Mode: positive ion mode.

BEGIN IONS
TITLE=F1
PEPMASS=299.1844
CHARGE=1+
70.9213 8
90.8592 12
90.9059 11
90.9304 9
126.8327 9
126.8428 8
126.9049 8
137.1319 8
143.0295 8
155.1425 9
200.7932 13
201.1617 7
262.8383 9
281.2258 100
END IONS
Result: No confident match or formula. RT 8.2 min.

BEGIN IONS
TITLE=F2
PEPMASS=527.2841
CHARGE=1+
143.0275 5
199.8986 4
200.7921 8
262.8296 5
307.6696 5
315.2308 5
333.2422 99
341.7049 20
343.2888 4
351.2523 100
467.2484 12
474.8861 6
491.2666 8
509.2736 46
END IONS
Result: Best ion formula, uncertain: C27H43O10+. A better scan would help confirm this. (p = 0.86). RT 7.5 min.
Peaks: 315.2308: C21H31O2+; 333.2422: C21H33O3+; 351.2523: C21H35O4+; 509.2736: C27H41O9+ (loss of H2O)

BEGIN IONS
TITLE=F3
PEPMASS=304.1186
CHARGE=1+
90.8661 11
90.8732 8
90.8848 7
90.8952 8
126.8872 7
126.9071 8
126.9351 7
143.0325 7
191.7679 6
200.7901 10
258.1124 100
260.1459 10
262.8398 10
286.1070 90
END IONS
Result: Mass differences fit H2O to 286.1070, CH2O2 to 258.1124. Formula candidates: C16H18NO5+ 0.65. Top candidate: [M+H]+ of C16H17NO5. Assuming C16H18NO5+: fragment formulas: 286.1070 C16H16NO4+, 258.1124 C15H16NO3+. RT 6.5 min.

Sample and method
Sample origin: Homo sapiens
Instrument: LTQ Orbitrap
Time: 360 min
Material: urine
Method: positive ionization, DDA, LTQ Orbitrap
Treatment: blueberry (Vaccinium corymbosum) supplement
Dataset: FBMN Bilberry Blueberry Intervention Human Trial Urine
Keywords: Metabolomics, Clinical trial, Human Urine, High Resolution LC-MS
